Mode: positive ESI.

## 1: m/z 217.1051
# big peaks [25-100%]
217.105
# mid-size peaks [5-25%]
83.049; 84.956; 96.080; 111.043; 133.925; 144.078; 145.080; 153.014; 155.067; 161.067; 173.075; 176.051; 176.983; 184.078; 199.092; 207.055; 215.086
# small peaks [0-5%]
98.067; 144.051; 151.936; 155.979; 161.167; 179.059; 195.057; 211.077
Ion formula probably C9H14N4NaO+. A better scan would help confirm this. It comes off at 0.7 min.

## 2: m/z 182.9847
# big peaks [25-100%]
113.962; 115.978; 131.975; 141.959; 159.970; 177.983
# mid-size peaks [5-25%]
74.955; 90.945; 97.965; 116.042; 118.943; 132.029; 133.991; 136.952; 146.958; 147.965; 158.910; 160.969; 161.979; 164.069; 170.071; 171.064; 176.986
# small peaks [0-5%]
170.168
Likely inorganic or metal-containing ion. It comes off at 0.7 min.

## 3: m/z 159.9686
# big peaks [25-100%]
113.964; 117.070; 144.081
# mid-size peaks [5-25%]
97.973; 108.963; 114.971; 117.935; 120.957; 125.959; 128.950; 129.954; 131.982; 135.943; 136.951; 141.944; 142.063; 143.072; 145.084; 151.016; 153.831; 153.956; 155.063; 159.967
Likely inorganic or metal-containing ion. It comes off at 0.7 min.

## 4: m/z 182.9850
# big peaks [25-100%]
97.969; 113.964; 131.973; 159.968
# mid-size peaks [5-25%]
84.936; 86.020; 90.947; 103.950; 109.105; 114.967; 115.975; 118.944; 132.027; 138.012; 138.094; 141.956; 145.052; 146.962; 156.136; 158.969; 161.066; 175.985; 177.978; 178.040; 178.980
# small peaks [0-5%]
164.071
Likely inorganic or metal-containing ion. It comes off at 0.7 min.

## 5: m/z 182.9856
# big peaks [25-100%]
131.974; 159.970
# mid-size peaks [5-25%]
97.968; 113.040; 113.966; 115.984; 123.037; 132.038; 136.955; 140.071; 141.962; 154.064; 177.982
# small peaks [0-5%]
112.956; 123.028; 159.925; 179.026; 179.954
Likely inorganic or metal-containing ion. It comes off at 0.7 min.

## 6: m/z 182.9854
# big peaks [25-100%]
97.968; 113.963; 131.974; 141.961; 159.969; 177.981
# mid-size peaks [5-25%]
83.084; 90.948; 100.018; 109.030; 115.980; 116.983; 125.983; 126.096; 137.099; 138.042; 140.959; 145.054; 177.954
Likely inorganic or metal-containing ion. It comes off at 0.8 min.

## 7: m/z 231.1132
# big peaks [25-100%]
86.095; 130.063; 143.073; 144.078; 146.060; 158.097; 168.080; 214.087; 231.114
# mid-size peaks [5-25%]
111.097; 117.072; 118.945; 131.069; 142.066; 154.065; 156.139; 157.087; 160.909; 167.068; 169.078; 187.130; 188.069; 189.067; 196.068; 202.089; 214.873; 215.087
Composition C13H15N2O2+; not identified further. A better scan would help confirm this. It comes off at 0.9 min.

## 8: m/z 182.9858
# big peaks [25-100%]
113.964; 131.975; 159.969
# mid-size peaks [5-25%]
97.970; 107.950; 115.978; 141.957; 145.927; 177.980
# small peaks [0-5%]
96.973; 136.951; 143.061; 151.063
Likely inorganic or metal-containing ion. It comes off at 0.9 min.

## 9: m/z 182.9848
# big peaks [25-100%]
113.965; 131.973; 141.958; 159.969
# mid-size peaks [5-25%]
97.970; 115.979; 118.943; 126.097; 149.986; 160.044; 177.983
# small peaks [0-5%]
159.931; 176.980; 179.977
Likely inorganic or metal-containing ion. It comes off at 0.9 min.

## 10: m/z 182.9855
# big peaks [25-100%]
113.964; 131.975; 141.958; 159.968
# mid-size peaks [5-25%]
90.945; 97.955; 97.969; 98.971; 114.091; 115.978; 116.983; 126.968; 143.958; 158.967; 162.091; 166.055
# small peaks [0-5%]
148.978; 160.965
Likely inorganic or metal-containing ion. It comes off at 1.0 min.

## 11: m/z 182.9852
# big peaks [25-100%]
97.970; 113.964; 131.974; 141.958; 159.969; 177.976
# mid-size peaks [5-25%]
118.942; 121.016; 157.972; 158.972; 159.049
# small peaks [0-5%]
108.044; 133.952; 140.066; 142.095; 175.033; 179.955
Likely inorganic or metal-containing ion. It comes off at 1.0 min.

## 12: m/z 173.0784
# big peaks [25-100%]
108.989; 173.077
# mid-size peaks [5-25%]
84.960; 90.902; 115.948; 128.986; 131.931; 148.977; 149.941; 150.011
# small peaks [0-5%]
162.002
Ion formula probably C6H14NaO4+. Another ion of the same compound would help confirm this. It comes off at 1.1 min.

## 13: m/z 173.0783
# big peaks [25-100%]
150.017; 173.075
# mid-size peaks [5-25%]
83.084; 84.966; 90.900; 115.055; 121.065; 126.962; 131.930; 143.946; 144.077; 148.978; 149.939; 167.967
Low-mass fragments fit 144.077 C5H10N3O2+. Formula: undetermined. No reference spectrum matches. It comes off at 1.1 min.

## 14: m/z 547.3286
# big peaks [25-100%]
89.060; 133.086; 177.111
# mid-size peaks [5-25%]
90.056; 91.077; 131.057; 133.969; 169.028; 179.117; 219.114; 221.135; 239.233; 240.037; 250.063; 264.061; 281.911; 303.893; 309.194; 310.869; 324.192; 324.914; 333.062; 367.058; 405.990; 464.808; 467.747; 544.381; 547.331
Low-mass fragments fit 133.086 C6H13O3+, 89.060 C4H9O2+. Commonly read as 133.086 (polyethylene glycol unit), 89.060 (polyethylene glycol unit), though other structures fit. Formula: undetermined. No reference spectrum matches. It comes off at 1.2 min.

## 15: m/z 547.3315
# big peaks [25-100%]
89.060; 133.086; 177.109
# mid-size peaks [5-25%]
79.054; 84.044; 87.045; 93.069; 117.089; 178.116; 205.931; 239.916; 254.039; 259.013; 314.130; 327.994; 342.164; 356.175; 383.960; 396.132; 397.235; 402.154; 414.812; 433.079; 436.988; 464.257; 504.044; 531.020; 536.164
Likely dodecaethylene glycol, OCCOCCOCCOCCOCCOCCOCCOCCOCCOCCOCCOCCO (C24H50O13, [M+H]+). Class: Organooxygen compounds. It comes off at 1.2 min.
Ranked candidates for C24H50O13 [M+H]+: dodecaethylene glycol, OCCOCCOCCOCCOCCOCCOCCOCCOCCOCCOCCOCCO: 0.82; something else: 0.18
Assigned peaks: m/z 79.054 C6H7+; m/z 87.045 C4H7O2+; m/z 89.060 C4H9O2+; m/z 133.086 C6H13O3+

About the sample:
Organism: Homo sapiens
Mass spectrometer: maXis
Method: RP C18 LC-MS/MS positive, maXis qTOF
Extract: 90% ethanol
Material: feces (swab extract)
Dataset: AMG 500 antibiotics 09222016
